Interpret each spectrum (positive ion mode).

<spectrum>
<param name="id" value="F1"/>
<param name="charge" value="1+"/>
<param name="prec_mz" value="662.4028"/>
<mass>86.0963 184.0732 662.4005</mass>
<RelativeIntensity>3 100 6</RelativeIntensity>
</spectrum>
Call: Likely formula C33H60NO10P ([M+H]+, ion C33H61NO10P+). Class: Glycerophospholipids. Confidence 0.90. Observed at 2.8 min. Energy setting: 30.
Annotated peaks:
- 184.0732 = C5H15NO4P+
- 662.4005 = C33H61NO10P+ precursor

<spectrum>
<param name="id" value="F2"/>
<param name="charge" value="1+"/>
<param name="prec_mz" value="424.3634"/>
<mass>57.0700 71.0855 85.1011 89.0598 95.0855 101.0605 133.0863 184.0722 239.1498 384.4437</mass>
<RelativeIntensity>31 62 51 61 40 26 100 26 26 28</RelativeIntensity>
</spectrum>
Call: [M+NH4]+ of C22H46O6; a weak lead is Laureth-5, CCCCCCCCCCCCOCCOCCOCCOCCOCCO or something close to it. Confidence 0.67. Observed at 2.8 min. Energy setting: 30.
Ranked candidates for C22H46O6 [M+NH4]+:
- Laureth-5, CCCCCCCCCCCCOCCOCCOCCOCCOCCO (0.67)
- none of these (0.33)
Annotated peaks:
- 57.0700 = C4H9+
- 71.0855 = C5H11+
- 85.1011 = C6H13+
- 95.0855 = C7H11+
- 101.0605 = C5H9O2+

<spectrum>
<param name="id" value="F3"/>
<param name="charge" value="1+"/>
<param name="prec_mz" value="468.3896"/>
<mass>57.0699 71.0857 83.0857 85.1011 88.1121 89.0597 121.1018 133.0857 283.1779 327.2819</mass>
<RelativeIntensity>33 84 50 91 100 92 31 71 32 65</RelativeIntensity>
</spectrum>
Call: Ion formula probably C24H54NO7+. Confidence 0.74. Observed at 2.8 min. Energy setting: 30.
Annotated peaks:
- 57.0699 = C4H9+
- 71.0857 = C5H11+
- 83.0857 = C6H11+
- 85.1011 = C6H13+
- 121.1018 = C9H13+

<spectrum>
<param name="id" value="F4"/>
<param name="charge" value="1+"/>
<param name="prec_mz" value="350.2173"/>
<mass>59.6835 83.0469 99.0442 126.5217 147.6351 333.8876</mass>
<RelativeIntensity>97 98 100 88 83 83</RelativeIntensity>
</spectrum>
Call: Ion formula probably C16H32NO7+. This scan alone may not settle the call. Much of the strong signal is not assigned to this ion. Observed at 2.8 min. Energy setting: 30.

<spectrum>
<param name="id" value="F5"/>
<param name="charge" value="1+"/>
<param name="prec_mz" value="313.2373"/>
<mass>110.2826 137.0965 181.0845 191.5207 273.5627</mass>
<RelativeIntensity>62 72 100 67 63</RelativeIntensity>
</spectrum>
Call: Ion formula C18H33O4+; adduct and structure open. This scan alone may not settle the call. Much of the strong signal is not assigned to this ion. The spectrum may be mixed. Observed at 2.8 min. Energy setting: 30.

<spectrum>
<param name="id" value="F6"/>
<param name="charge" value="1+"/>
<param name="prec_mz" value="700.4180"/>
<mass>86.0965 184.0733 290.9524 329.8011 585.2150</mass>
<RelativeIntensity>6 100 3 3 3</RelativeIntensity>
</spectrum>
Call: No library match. Ranked ion formulas (unconfirmed): C36H63NO10P+, score 0.67. The first would be C36H62NO10P as [M+H]+. Under C36H63NO10P+: peaks explained: 184.0733 C5H15NO4P+, 86.0965 C5H12N+. Observed at 2.8 min. Energy setting: 30.

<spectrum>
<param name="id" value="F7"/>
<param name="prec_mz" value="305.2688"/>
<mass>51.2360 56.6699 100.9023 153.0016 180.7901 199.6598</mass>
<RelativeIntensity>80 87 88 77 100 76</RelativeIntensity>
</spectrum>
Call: Ion formula C17H37O4+; adduct and structure open. This scan alone may not settle the call. Much of the strong signal is not assigned to this ion. The spectrum may be mixed. Observed at 2.9 min. Energy setting: 30.

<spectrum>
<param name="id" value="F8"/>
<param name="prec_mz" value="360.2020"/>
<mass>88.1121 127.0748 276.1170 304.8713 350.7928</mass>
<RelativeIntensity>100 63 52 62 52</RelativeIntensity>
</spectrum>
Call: Ion formula probably C17H30NO7+. This scan alone may not settle the call. Much of the strong signal is not assigned to this ion. The spectrum may be mixed. Observed at 2.8 min. Energy setting: 30.

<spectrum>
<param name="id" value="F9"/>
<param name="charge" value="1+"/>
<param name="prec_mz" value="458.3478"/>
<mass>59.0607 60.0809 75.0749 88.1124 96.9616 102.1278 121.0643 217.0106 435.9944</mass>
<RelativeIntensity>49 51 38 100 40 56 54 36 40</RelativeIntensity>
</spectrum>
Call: Ion formula probably C25H48NO6+. This scan alone may not settle the call. Confidence 0.73. The spectrum may be mixed. Observed at 2.8 min. Energy setting: 30.
Annotated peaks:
- 121.0643 = C8H9O+

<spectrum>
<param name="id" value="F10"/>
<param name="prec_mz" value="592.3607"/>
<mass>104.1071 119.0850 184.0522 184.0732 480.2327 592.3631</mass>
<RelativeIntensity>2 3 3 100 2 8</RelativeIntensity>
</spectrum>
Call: Tentatively the lipid PS 23:0 (C29H56NO10P, [M+H-H2O]+). Confidence 0.65. Observed at 2.9 min. Energy setting: 30.
Annotated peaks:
- 184.0732 = C5H15NO4P+
- 592.3631 = C29H55NO9P+ precursor

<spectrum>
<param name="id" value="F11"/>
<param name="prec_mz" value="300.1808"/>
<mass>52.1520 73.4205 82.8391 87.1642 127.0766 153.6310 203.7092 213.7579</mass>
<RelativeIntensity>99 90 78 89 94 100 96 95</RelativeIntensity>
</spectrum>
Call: Ion formula probably C15H26NO5+. This ion alone may not settle the call. Much of the strong signal is not assigned to this ion. Observed at 2.8 min. Energy setting: 30.

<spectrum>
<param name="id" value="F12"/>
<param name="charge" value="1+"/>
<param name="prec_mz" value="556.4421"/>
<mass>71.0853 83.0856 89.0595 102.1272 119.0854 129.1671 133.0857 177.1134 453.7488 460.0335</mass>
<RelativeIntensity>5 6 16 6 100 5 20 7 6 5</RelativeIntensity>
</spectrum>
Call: [M+NH4]+ of C28H58O9; probably Octaethylene glycol monododecyl ether, CCCCCCCCCCCCOCCOCCOCCOCCOCCOCCOCCOCCO or a near isomer. Confidence 0.76. Observed at 2.8 min. Energy setting: 30.
Ranked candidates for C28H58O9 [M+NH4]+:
- Octaethylene glycol monododecyl ether, CCCCCCCCCCCCOCCOCCOCCOCCOCCOCCOCCOCCO (0.76)
- none of these (0.24)
Annotated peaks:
- 71.0853 = C5H11+
- 83.0856 = C6H11+
- 89.0595 = C4H9O2+
- 119.0854 = C9H11+
- 133.0857 = C6H13O3+

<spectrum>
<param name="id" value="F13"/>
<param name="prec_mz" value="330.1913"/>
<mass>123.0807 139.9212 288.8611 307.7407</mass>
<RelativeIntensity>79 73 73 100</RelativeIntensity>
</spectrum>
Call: Ion formula probably C16H28NO6+. This scan alone may not settle the call. Much of the strong signal is not assigned to this ion. The spectrum may be mixed. Observed at 2.8 min. Energy setting: 30.

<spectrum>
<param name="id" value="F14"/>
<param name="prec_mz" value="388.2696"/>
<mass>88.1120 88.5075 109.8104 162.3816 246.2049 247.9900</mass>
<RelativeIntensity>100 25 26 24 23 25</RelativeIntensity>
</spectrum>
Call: Ion formula probably C20H38NO6+. This scan alone may not settle the call. The spectrum may be mixed. Observed at 2.8 min. Energy setting: 30.

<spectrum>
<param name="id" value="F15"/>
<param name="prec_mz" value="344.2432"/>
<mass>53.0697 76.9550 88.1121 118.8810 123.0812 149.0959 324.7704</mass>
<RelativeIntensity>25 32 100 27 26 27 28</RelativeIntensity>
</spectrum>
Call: Ion formula probably C18H34NO5+. This scan alone may not settle the call. Confidence 0.71. The spectrum may be mixed. Observed at 2.8 min. Energy setting: 30.
Annotated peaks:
- 88.1121 = C5H14N+
- 123.0812 = C8H11O+
- 149.0959 = C10H13O+

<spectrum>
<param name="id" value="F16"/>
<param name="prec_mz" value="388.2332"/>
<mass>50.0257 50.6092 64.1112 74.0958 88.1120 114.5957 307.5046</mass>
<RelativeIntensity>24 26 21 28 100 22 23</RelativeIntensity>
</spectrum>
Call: Ion formula probably C19H34NO7+. This ion alone may not settle the call. Confidence 0.58. The spectrum may be mixed. Observed at 2.8 min. Energy setting: 30.
Annotated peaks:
- 74.0958 = C4H12N+
- 88.1120 = C5H14N+

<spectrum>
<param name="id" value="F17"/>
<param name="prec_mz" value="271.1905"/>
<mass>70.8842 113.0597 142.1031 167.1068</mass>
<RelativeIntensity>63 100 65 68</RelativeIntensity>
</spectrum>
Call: Ion formula probably C15H27O4+. Confidence 0.72. The spectrum may be mixed. Observed at 2.8 min. Energy setting: 30.
Annotated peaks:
- 113.0597 = C6H9O2+
- 167.1068 = C10H15O2+

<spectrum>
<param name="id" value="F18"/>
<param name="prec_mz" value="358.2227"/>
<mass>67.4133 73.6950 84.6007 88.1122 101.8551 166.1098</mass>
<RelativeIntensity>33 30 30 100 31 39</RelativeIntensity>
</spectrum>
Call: Ion formula probably C18H32NO6+. This ion alone may not settle the call. Much of the strong signal is not assigned to this ion. The spectrum may be mixed. Observed at 2.8 min. Energy setting: 30.

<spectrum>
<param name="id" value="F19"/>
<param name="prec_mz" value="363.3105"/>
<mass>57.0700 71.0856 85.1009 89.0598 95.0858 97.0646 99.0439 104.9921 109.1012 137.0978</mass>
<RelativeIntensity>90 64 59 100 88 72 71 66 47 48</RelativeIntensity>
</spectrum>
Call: Ion formula probably C20H43O5+. Confidence 0.78. The spectrum may be mixed. Observed at 2.8 min. Energy setting: 30.
Ranked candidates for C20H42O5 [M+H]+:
- 3,6,9,12-Tetraoxatetracosan-1-ol, CCCCCCCCCCCCOCCOCCOCCOCCO (0.29)
- none of these (0.71)
Annotated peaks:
- 57.0700 = C4H9+
- 71.0856 = C5H11+
- 85.1009 = C6H13+
- 95.0858 = C7H11+
- 97.0646 = C6H9O+
- 99.0439 = C5H7O2+
- 109.1012 = C8H13+

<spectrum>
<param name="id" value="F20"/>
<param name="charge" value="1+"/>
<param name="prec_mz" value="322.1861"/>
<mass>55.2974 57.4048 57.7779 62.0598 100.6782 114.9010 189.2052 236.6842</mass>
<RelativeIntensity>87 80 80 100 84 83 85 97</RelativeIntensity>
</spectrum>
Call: Ion formula probably C14H28NO7+. This ion alone may not settle the call. Much of the strong signal is not assigned to this ion. Observed at 2.8 min. Energy setting: 30.

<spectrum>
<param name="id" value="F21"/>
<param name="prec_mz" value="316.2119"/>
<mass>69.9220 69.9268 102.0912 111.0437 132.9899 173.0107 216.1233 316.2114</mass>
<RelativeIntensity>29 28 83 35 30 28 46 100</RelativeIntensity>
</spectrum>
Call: Ion formula C16H30NO5+; adduct and structure open. This scan alone may not settle the call. Confidence 0.93. Observed at 2.8 min. Energy setting: 30.
Annotated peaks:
- 102.0912 = C5H12NO+
- 111.0437 = C6H7O2+
- 216.1233 = C10H18NO4+
- 316.2114 = C16H30NO5+ precursor

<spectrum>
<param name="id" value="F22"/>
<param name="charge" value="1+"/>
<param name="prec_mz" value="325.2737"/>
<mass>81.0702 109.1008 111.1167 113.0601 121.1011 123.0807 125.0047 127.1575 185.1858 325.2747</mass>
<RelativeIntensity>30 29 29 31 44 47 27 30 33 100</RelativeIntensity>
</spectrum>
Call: Ion formula C20H37O3+; adduct and structure open. This scan alone may not settle the call. Confidence 0.96. The spectrum may be mixed. Observed at 2.8 min. Energy setting: 30.
Ranked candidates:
- 3-(13-methylpentadecyl)oxolane-2,5-dione, CCC(C)CCCCCCCCCCCCC1CC(=O)OC1=O as [M+H]+ (0.05)
- 3-(9-methylpentadecyl)oxolane-2,5-dione, CCCCCCC(C)CCCCCCCCC1CC(=O)OC1=O as [M+H]+ (0.04)
- MEDICA 16, CC(C)(CCCCCCCCCCC(C)(C)CC(=O)O)CC(=O)O as [M+H-H2O]+ (0.03)
- 3-(12-methylpentadecyl)oxolane-2,5-dione, CCCC(C)CCCCCCCCCCCC1CC(=O)OC1=O as [M+H]+ (0.03)
- none of these (0.85)
Annotated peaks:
- 81.0702 = C6H9+
- 109.1008 = C8H13+
- 111.1167 = C8H15+
- 113.0601 = C6H9O2+
- 121.1011 = C9H13+
- 123.0807 = C8H11O+
- 325.2747 = C20H37O3+ precursor

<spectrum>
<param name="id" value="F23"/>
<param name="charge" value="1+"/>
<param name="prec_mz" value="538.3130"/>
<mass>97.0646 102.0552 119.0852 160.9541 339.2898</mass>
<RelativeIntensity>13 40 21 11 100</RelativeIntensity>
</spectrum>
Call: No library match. No formula scored well. Small ions: 119.0852 C9H11+, 102.0552 C4H8NO2+, 97.0646 C6H9O+. Observed at 2.9 min. Energy setting: 30.

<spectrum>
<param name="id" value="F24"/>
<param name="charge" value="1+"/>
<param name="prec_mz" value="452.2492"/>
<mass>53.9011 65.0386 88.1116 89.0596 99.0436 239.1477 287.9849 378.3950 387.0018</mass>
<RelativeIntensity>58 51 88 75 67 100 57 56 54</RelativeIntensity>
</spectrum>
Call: Ion formula probably C20H38NO10+. The call may need more than this one scan. Confidence 0.69. The spectrum may be mixed. Observed at 2.8 min. Energy setting: 30.
Annotated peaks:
- 65.0386 = C5H5+
- 89.0596 = C4H9O2+
- 99.0436 = C5H7O2+
- 239.1477 = C10H23O6+

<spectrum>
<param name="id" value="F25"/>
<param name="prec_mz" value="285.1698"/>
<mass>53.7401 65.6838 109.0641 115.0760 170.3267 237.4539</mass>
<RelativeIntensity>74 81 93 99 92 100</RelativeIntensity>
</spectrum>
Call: Ion formula C15H25O5+; adduct and structure open. This ion alone may not settle the call. Much of the strong signal is not assigned to this ion. Observed at 2.8 min. Energy setting: 30.

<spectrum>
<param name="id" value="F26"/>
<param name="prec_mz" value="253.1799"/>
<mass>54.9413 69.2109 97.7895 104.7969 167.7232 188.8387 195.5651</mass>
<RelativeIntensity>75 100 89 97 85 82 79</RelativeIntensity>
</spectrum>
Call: Ion formula C15H25O3+; adduct and structure open. This scan alone may not settle the call. Much of the strong signal is not assigned to this ion. The spectrum may be mixed. Observed at 2.8 min. Energy setting: 30.

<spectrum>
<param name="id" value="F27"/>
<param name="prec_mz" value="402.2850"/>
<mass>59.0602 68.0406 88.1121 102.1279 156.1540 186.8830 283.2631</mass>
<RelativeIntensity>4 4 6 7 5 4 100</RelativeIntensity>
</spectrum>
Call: Ion formula probably C21H40NO6+. This scan alone may not settle the call. Confidence 0.71. The spectrum may be mixed. Observed at 2.8 min. Energy setting: 30.
Annotated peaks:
- 88.1121 = C5H14N+
- 102.1279 = C6H16N+
- 283.2631 = C18H35O2+

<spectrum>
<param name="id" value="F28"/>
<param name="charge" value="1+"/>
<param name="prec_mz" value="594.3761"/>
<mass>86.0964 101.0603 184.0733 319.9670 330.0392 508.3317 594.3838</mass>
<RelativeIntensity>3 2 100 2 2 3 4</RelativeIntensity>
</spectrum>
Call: Tentatively the lipid PC 21:1;O (C29H56NO9P, [M+H]+). Confidence 0.51. Observed at 2.8 min. Energy setting: 30.
Annotated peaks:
- 184.0733 = C5H15NO4P+

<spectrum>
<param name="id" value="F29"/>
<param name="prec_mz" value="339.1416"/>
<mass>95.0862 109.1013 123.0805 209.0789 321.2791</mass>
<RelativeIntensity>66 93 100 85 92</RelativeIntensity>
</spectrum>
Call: Likely formula C15H24O7 ([M+Na]+, ion C15H24NaO7+). This ion alone may not settle the call. Confidence 0.84. The spectrum may be mixed. Observed at 2.8 min. Energy setting: 30.
Annotated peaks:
- 95.0862 = C7H11+
- 109.1013 = C8H13+
- 123.0805 = C8H11O+
- 209.0789 = C9H14NaO4+

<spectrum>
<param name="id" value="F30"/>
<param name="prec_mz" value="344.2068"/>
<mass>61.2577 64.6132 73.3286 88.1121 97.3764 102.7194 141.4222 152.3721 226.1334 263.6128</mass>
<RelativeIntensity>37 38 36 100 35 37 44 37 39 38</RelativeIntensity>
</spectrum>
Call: Ion formula probably C17H30NO6+. This ion alone may not settle the call. Much of the strong signal is not assigned to this ion. The spectrum may be mixed. Observed at 2.8 min. Energy setting: 30.

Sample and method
Species: Caenorhabditis elegans
Instrument: Thermo Orbitrap ID-X Tribrid
Study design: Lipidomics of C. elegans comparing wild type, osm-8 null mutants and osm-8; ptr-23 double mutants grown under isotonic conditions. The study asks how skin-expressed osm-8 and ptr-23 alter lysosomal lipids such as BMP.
Sample metadata: method: positive mode lipidomics, C18; genotype: osm-8(dr170) mutant; material: whole worms (day 1 adults); time: day 1 adult; medium: NGM plates with OP50, 51 mM NaCl
Project: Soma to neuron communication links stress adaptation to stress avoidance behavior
